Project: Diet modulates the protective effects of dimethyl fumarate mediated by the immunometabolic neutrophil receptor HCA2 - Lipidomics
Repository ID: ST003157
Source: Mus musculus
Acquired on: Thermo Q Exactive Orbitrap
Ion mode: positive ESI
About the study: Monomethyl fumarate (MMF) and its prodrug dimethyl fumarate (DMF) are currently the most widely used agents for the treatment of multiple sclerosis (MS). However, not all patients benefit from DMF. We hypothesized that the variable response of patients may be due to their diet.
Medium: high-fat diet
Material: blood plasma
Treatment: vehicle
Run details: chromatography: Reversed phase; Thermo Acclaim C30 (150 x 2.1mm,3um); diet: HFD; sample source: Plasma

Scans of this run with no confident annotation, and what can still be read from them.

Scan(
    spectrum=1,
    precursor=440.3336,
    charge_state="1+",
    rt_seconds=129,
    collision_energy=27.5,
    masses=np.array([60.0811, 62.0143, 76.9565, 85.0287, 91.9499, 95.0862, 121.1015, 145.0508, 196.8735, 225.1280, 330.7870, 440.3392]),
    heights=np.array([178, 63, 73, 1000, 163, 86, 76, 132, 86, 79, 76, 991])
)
Probably CAR 18:2;O, C25H45NO5, as [M+H]+. (p = 0.77).
Assigned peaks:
  440.3392 C25H46NO5+ precursor
  225.1280 C16H17O+
  145.0508 C6H9O4+
  121.1015 C9H13+
  95.0862 C7H11+
  85.0287 C4H5O2+
  60.0811 C3H10N+

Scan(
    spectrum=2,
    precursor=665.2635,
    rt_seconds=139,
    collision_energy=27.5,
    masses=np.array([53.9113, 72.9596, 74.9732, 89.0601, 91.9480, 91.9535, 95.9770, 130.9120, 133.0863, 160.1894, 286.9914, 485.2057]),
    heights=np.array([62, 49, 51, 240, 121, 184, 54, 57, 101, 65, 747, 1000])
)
Mass differences fit C6H12O6 to 485.2057. By mass alone: 89.0601 C4H9O2+. Commonly read as 89.0601 (polyethylene glycol unit), though other structures fit. No formula scored well. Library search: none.

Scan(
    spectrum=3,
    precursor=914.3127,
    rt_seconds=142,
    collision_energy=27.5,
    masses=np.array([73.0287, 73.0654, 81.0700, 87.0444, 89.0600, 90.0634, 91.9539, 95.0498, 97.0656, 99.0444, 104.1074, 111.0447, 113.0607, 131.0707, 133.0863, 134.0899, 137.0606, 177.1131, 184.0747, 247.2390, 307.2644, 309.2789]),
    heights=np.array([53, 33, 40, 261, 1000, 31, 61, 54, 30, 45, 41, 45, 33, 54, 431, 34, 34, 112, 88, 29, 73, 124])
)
By mass alone: 89.0600 C4H9O2+, 87.0444 C4H7O2+, 73.0287 C3H5O2+. Commonly read as 89.0600 (polyethylene glycol unit), though other structures fit. No formula scored well. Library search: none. The spectrum may be mixed.

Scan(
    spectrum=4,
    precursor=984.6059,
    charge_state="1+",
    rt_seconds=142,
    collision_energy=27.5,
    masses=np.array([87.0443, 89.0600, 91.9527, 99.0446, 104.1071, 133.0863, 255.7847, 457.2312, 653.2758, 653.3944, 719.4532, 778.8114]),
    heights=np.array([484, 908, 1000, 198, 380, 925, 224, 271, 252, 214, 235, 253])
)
By mass alone: 104.1071 C5H14NO+, 89.0600 C4H9O2+, 87.0443 C4H7O2+. Commonly read as 104.1071 (choline), 89.0600 (polyethylene glycol unit), though other structures fit. No formula scored well. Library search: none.

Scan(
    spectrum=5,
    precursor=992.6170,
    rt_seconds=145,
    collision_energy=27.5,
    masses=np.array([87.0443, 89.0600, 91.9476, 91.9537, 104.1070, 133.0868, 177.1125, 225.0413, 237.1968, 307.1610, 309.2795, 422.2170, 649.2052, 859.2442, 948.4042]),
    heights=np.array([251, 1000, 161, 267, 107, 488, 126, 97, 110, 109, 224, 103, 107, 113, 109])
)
By mass alone: 104.1070 C5H14NO+, 89.0600 C4H9O2+, 87.0443 C4H7O2+. Commonly read as 89.0600 (polyethylene glycol unit), though other structures fit. No formula scored well. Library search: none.

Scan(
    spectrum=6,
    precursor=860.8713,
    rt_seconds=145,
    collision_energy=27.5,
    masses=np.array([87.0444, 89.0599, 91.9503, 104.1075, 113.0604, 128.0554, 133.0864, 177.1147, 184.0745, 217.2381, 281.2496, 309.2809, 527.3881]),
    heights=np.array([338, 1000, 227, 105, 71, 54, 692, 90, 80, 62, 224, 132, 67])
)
By mass alone: 104.1075 C5H14NO+, 89.0599 C4H9O2+, 87.0444 C4H7O2+. Commonly read as 89.0599 (polyethylene glycol unit), though other structures fit. No formula scored well. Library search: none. The spectrum may be mixed.

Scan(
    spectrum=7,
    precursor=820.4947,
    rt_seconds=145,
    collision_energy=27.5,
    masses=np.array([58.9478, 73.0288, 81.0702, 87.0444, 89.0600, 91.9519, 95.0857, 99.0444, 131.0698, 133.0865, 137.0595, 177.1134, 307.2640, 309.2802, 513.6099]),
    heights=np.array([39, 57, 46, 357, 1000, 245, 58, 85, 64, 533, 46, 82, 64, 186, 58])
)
By mass alone: 95.0857 C7H11+, 89.0600 C4H9O2+, 87.0444 C4H7O2+, 73.0288 C3H5O2+. Commonly read as 89.0600 (polyethylene glycol unit), though other structures fit. No formula scored well. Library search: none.

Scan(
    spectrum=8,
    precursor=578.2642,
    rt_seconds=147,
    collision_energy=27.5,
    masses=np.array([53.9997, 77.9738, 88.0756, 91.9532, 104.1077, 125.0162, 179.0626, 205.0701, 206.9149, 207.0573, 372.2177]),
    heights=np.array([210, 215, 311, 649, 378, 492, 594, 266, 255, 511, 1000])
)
By mass alone: 104.1077 C5H14NO+, 88.0756 C4H10NO+. Commonly read as 104.1077 (choline), though other structures fit. No formula scored well. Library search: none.
